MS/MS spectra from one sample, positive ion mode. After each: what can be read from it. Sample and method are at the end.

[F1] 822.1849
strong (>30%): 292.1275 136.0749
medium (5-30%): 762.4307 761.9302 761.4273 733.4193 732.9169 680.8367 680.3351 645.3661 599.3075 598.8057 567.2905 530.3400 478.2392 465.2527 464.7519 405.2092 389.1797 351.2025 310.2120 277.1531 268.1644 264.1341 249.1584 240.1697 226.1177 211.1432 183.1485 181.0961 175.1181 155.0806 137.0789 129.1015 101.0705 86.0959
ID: Small ions: 101.0705 C4H9N2O+, 86.0959 C5H12N+. No formula scored well. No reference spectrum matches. Observed at 4.7 min.

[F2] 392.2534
strong (>30%): 120.0804 [C8H10N+]
medium (5-30%): 324.1471 245.1835 [C12H25N2O3+] 233.1629 [C14H21N2O+] 198.1274 [C14H16N+] 195.0877 154.1205 121.0821 86.0963 [C5H12N+]
weak (<5%): 261.1572 167.0939
ID: Tentatively Phe-Leu-Ile, CCC(C)C(NC(=O)C(CC(C)C)NC(=O)C(N)Cc1ccccc1)C(=O)O or a related isomer (C21H33N3O4, [M+H]+). Class: Polypeptides. A better scan would help confirm this. Confidence 0.52. Observed at 4.3 min.

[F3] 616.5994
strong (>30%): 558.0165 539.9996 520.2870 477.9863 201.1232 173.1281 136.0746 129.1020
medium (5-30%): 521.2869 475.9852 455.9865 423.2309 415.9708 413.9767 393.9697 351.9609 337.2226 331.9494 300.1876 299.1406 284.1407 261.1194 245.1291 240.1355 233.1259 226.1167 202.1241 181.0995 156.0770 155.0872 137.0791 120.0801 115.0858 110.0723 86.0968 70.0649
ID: Small ions: 115.0858 C5H11N2O+, 86.0968 C5H12N+, 70.0649 C4H8N+. No formula scored well. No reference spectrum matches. Observed at 4.3 min.

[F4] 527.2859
strong (>30%): 247.1432 [C14H19N2O2+] 219.1482 [C13H19N2O+] 136.0755 [C8H10NO+] 120.0803 [C8H10N+]
medium (5-30%): 311.1399 [C18H19N2O3+] 283.1431 [C17H19N2O2+] 281.1487 [C14H21N2O4+] 265.1536 [C14H21N2O3+] 263.1370 248.1488 235.1433 [C13H19N2O2+] 220.1523 199.1423 [C10H19N2O2+] 182.0808 [C9H12NO3+] 171.1483 [C9H19N2O+] 137.0769 121.0828 72.0811 [C4H10N+]
weak (<5%): 428.2153 346.2119 [C19H28N3O3+] 312.1419 284.1462 266.1539 [C18H20NO+] 264.1432 236.1455 183.0834 165.0550
ID: Tentatively Bilaid B, CC(C)C(NC(=O)C(N)Cc1ccccc1)C(=O)NC(C(=O)NC(Cc1ccc(O)cc1)C(=O)O)C(C)C or a related isomer (C28H38N4O6, [M+H]+). Class: Carboxylic acids and derivatives. A better scan would help confirm this. Confidence 0.58. Observed at 4.6 min.
Chance of each structure for C28H38N4O6 [M+H]+: Bilaid B, CC(C)C(NC(=O)C(N)Cc1ccccc1)C(=O)NC(C(=O)NC(Cc1ccc(O)cc1)C(=O)O)C(C)C 58% | not listed 42%

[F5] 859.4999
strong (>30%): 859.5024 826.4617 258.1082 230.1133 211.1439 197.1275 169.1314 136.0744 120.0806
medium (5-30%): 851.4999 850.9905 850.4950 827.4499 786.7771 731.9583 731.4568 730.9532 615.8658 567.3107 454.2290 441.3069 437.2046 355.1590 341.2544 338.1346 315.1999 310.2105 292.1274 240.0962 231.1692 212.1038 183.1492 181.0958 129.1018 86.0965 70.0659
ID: Small ions: 120.0806 C8H10N+, 86.0965 C5H12N+, 70.0659 C4H8N+. Often a marker: 120.0806 (phenylalanine immonium), 86.0965 (leucine or isoleucine immonium), 70.0659 (proline immonium); isomers are possible. No formula scored well. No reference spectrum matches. Observed at 4.8 min.

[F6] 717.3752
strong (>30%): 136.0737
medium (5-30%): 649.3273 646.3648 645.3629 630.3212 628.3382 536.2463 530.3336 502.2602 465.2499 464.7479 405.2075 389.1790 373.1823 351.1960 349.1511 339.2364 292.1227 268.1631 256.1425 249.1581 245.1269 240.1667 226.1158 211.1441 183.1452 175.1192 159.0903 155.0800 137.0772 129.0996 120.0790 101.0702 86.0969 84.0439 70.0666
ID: Small ions: 101.0702 C4H9N2O+, 86.0969 C5H12N+. No formula scored well. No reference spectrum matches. Observed at 4.9 min.

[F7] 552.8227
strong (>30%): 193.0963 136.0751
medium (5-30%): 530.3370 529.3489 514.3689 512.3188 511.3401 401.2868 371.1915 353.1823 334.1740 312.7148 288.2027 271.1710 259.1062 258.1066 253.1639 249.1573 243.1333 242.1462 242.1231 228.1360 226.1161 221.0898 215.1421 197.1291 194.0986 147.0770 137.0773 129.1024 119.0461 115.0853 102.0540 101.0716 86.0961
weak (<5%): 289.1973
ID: Small ions: 115.0853 C5H11N2O+, 102.0540 C4H8NO2+, 101.0716 C4H9N2O+, 86.0961 C5H12N+. Often a marker: 86.0961 (leucine or isoleucine immonium); isomers are possible. No formula scored well. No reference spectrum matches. Observed at 4.7 min.

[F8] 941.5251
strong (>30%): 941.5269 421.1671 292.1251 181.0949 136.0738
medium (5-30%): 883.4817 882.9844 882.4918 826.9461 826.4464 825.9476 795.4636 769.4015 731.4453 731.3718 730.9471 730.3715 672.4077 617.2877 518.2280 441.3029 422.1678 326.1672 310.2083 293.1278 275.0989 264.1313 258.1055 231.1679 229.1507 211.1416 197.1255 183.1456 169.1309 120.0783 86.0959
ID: Small ions: 86.0959 C5H12N+. No formula scored well. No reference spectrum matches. Observed at 4.9 min.

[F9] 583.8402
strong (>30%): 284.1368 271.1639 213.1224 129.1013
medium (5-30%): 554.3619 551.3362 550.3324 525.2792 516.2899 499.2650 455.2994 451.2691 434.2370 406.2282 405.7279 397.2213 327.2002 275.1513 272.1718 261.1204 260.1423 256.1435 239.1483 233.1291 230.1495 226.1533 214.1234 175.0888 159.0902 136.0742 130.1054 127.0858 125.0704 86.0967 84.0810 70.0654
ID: Small ions: 86.0967 C5H12N+, 84.0810 C5H10N+, 70.0654 C4H8N+. No formula scored well. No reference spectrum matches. Observed at 4.1 min.

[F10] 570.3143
strong (>30%): 520.2836 219.1481 [C13H19N2O+] 217.1329 [C13H17N2O+] 136.0746 [C8H10NO+] 120.0802 [C8H10N+]
medium (5-30%): 521.2930 464.2434 423.2246 366.2153 [C17H28N5O4+] 365.2142 [C17H33O8+] 360.2182 [C21H30NO4+] 337.2234 326.1702 [C15H24N3O5+] 261.1454 [C11H21N2O5+] 252.1342 [C12H18N3O3+] 247.1411 245.1286 [C14H17N2O2+] 240.1697 [C12H22N3O2+] 240.1336 [C11H18N3O3+] 233.1289 [C13H17N2O2+] 227.0991 [C5H15N4O6+] 220.1515 218.1333 213.1596 [C11H21N2O2+] 199.1061 186.1208 185.1646 [C10H21N2O+] 183.1452 169.0965 [C8H13N2O2+] 156.0748 155.0790 141.1015 [C7H13N2O+] 129.1016 [C6H13N2O+] 121.0842 120.0552 [C6H6N3+] 70.0660 [C4H8N+]
ID: Best ion formula, uncertain: C26H44N5O9+. The call may need more than this one scan. Confidence 0.52. Observed at 4.3 min.

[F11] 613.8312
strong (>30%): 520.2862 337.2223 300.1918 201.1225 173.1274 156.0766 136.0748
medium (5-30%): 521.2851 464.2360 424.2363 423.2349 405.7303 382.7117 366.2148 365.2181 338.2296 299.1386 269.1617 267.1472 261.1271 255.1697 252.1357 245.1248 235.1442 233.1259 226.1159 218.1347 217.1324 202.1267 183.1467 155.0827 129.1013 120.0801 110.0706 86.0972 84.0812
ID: Small ions: 86.0972 C5H12N+, 84.0812 C5H10N+. No formula scored well. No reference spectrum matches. Observed at 4.3 min.

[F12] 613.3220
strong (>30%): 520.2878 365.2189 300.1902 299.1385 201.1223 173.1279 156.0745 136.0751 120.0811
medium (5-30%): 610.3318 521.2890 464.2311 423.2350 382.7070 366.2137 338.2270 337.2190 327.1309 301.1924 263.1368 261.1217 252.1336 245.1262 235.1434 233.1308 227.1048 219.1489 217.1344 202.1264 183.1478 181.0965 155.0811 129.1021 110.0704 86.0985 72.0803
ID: Small ions: 120.0811 C8H10N+, 72.0803 C4H10N+. Often a marker: 120.0811 (phenylalanine immonium); isomers are possible. No formula scored well. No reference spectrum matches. Observed at 4.3 min.

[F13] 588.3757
strong (>30%): 588.3742 [precursor] 358.2115 [C20H28N3O3+] 245.1273 [C14H17N2O2+] 217.1330 [C13H17N2O+] 211.1436 [C11H19N2O2+] 183.1485 [C10H19N2O+]
medium (5-30%): 472.2959 [C30H38N3O2+] 471.2967 [C26H39N4O4+] 443.3018 442.3119 [C24H44NO6+] 441.3031 359.2148 340.2044 [C20H26N3O2+] 324.2253 246.1294 231.1681 227.1771 218.1389 212.1480 199.1769 136.0729 129.1018 [C6H13N2O+] 120.0805 [C8H10N+] 86.0965 [C5H12N+] 70.0659 [C4H8N+]
weak (<5%): 444.3027 330.2156 325.2343 249.1595 [C14H21N2O2+] 232.1710 227.1170 217.0897 198.1182 184.1464 110.0724 101.0716
ID: Tentatively CCC(C)C(NC(=O)C1CCCN1C(=O)C(N)Cc1ccccc1)C(=O)NC(CC(C)C)C(=O)NC(C(=O)O)C(C)C or a related isomer (C31H49N5O6, [M+H]+). Class: Polypeptides. Confidence 0.52. Observed at 4.6 min.
Chance of each structure for C31H49N5O6 [M+H]+: CCC(C)C(NC(=O)C(NC(=O)C1CCCN1C(=O)C(N)Cc1ccccc1)C(C)CC)C(=O)NC(C(=O)O)C(C)C 15% | CCC(C)C(NC(=O)C1CCCN1C(=O)C(N)Cc1ccccc1)C(=O)NC(CC(C)C)C(=O)NC(C(=O)O)C(C)C 4% | not listed 81%

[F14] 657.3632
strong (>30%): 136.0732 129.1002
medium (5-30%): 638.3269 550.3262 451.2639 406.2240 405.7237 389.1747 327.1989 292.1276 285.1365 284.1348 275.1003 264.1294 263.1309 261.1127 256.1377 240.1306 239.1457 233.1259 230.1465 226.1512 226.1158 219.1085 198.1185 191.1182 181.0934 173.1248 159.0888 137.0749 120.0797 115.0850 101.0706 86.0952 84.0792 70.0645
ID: Small ions: 101.0706 C4H9N2O+, 86.0952 C5H12N+, 70.0645 C4H8N+. Often a marker: 86.0952 (leucine or isoleucine immonium); isomers are possible. No formula scored well. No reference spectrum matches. Observed at 4.4 min.

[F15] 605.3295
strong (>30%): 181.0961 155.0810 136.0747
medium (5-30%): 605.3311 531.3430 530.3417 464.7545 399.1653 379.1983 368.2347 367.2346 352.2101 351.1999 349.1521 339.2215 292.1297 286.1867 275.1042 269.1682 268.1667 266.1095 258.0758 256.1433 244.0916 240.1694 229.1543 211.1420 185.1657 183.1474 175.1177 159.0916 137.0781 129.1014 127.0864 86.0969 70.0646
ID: Small ions: 86.0969 C5H12N+, 70.0646 C4H8N+. No formula scored well. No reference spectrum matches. Observed at 4.2 min.

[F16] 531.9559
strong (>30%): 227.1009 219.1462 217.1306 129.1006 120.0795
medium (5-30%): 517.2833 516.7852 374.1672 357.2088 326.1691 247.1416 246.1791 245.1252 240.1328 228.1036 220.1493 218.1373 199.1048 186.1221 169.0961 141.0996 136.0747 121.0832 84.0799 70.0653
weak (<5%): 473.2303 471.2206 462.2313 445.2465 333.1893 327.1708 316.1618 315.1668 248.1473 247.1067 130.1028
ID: Small ions: 84.0799 C5H10N+, 70.0653 C4H8N+. No formula scored well. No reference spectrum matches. Observed at 4.3 min.

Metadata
Source given for the study: food metagenome
Mass spectrometer: maXis
Preparation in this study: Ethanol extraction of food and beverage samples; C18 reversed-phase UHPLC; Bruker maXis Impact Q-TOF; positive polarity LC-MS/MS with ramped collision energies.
Material: food and beverage
Extract: ethanol
Method: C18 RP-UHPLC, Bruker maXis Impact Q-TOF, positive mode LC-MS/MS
Project: Global Foodomics dataset 3500
Keywords: food
